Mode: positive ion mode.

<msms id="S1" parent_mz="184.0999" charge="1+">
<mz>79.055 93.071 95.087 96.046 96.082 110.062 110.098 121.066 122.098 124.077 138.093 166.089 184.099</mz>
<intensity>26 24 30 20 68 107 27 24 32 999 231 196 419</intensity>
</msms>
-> Mass differences fit H2O to 166.089, CH2O2 to 138.093, C2H4O2 to 124.077. Observed at 3.9 min.

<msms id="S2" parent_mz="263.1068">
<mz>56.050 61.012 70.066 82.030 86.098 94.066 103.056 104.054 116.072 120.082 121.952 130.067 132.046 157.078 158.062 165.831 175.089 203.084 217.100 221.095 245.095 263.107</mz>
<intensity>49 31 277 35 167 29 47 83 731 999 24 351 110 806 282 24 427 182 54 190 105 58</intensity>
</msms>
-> Mass differences fit H2O to 245.095, C2H2O to 221.095. Observed at 3.6 min.

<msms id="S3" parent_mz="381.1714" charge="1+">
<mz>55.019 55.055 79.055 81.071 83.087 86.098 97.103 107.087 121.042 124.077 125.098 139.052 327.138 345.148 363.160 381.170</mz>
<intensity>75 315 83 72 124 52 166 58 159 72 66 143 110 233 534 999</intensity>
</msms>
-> Mass differences fit H2O to 363.160, 3 H2O to 327.138. Observed at 4.0 min.

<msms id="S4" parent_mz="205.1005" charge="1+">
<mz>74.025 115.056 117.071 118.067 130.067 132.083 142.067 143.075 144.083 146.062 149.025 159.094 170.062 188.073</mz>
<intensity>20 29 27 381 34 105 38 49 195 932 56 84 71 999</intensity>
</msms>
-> Ion formula probably C16H13+. May be an in-source fragment. Some main peaks are unassigned, so the spectrum may be mixed. Observed at 3.4 min.

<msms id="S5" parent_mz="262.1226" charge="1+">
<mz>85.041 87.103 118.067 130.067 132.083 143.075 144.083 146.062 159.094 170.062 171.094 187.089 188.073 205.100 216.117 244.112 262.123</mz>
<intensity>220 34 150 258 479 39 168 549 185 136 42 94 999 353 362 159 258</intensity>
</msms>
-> Mass differences fit H2O to 244.112, CH2O2 to 216.117. Observed at 3.3 min.

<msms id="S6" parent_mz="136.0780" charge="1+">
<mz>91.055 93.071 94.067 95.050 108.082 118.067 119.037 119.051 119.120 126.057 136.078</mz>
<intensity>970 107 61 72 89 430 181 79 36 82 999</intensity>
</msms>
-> Mass differences fit H2O to 118.067, HNCO to 93.071, CH3NO to 91.055. Observed at 4.1 min.

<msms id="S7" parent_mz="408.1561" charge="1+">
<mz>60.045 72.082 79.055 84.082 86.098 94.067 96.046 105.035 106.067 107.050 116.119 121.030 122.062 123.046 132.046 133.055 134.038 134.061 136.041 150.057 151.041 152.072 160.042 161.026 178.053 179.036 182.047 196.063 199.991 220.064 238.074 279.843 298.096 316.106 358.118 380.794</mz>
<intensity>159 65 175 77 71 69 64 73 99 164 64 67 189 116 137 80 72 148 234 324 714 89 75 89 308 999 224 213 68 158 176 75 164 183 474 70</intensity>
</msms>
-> By mass alone: 116.119 C5H14N3+. Observed at 3.3 min.

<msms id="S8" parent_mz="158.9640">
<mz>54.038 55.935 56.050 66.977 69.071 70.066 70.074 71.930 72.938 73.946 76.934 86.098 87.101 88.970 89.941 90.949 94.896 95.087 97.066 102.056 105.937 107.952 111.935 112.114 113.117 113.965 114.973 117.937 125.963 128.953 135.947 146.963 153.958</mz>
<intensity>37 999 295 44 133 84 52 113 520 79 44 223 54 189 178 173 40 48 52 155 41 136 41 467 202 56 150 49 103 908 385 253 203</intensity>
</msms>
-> Reads as inorganic or metal-containing ion. Observed at 4.0 min.

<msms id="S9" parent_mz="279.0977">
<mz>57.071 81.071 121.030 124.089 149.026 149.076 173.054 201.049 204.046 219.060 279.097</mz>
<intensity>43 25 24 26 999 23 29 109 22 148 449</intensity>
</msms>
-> Ion formula probably C13H15N2O5+. The call may need more than this one scan. Observed at 3.5 min.

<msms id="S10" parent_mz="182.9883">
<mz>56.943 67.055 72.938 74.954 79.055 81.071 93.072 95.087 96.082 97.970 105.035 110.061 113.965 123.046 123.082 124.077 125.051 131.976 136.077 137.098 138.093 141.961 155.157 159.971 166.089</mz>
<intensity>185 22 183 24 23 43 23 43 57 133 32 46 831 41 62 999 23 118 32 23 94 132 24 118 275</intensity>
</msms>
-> Reads as inorganic or metal-containing ion. A better scan would help confirm this. Observed at 3.6 min.

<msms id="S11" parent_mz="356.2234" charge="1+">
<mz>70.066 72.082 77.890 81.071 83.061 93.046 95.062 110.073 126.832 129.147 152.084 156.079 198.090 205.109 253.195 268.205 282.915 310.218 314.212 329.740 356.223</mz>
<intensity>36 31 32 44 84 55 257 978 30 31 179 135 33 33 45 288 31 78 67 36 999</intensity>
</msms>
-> Candidate ion formulas, none certain: C22H30NO3+ (43% of fragment height). Observed at 3.8 min.

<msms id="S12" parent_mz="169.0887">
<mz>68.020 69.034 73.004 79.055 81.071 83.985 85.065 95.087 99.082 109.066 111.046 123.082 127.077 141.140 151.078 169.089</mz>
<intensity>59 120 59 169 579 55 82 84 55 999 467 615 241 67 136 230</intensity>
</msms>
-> Mass differences fit H2O to 151.078, C2H2O to 127.077, CH2O2 to 123.082, C2H4O2 to 109.066. Observed at 3.9 min.

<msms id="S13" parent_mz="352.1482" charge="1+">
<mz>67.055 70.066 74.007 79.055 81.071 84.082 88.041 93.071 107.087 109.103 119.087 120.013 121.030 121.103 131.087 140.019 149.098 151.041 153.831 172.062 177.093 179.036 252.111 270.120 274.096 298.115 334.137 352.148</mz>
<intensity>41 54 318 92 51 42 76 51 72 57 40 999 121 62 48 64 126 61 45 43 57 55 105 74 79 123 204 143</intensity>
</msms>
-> Ion formula probably C17H20F2N3O3+. A better scan would help confirm this. Observed at 3.7 min.
Peak formulas, by exact mass: 67.055 C5H7+; 79.055 C3H8FO+; 93.071 C4H10FO+; 107.087 C5H12FO+; 119.087 C6H12FO+; 121.030 C4H6FO3+; 121.103 C6H14FO+; 131.087 C7H12FO+; 177.093 C8H14FO3+; 298.115 C17H14F2N3+; 352.148 precursor

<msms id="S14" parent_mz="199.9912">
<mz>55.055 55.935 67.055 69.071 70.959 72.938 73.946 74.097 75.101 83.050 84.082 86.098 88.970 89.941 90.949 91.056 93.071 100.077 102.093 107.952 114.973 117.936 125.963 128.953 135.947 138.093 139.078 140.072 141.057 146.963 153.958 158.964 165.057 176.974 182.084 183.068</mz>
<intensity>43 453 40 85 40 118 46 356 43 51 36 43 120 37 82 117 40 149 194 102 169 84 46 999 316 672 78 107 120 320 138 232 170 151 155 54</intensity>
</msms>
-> Reads as inorganic or metal-containing ion. Observed at 3.5 min.

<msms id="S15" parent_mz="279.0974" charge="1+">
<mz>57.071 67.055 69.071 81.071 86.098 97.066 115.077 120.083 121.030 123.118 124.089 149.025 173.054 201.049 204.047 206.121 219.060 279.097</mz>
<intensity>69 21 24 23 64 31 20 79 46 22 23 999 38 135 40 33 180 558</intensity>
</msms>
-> Ion formula probably C13H15N2O5+. The call may need more than this one scan. Observed at 4.2 min.

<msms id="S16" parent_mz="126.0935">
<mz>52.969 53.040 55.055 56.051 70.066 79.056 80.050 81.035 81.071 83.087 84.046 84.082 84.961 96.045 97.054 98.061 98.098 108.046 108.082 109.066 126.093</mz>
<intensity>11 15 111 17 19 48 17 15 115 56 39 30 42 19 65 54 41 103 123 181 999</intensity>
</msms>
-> Mass differences fit NH3 to 109.066, H2O to 108.082, HNCO to 83.087, CH3NO to 81.071. Observed at 4.0 min.

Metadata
Species: Mus musculus
MS platform: Q Exactive
Study: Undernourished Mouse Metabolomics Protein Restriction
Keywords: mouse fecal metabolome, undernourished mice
